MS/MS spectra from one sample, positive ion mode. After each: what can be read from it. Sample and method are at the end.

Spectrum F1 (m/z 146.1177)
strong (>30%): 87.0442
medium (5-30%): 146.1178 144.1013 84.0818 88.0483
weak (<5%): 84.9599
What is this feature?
The ion is C7H16NO2+. A better scan would help confirm this. (p = 0.98). Observed at 0.3 min.
Peak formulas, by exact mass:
- 84.0818 = C5H10N+ (C2H6O2 lost)
- 87.0442 = C4H7O2+ (C3H9N lost)
- 146.1178 = C7H16NO2+ (precursor)

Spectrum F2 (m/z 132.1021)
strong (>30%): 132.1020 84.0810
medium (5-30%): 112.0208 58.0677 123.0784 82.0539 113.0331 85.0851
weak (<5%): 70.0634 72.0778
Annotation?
The ion is C6H14NO2+. Observed at 0.3 min.

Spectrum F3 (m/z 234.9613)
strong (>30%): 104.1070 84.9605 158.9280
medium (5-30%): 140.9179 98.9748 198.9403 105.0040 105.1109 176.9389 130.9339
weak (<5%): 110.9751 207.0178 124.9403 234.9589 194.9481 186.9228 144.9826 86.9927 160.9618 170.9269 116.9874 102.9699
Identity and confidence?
Reads as inorganic or metal-containing ion. (p = 0.80). Observed at 0.2 min.

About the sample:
Organism or sample type: Acinonyx jubatus
Acquired on: maXis
Preparation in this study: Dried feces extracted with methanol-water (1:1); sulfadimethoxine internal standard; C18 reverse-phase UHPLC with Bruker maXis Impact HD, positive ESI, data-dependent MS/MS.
Method: C18 positive ESI maXis
Treatment: diet change to new meat diet
Time: Day 9
Health: healthy
Material: feces
Project: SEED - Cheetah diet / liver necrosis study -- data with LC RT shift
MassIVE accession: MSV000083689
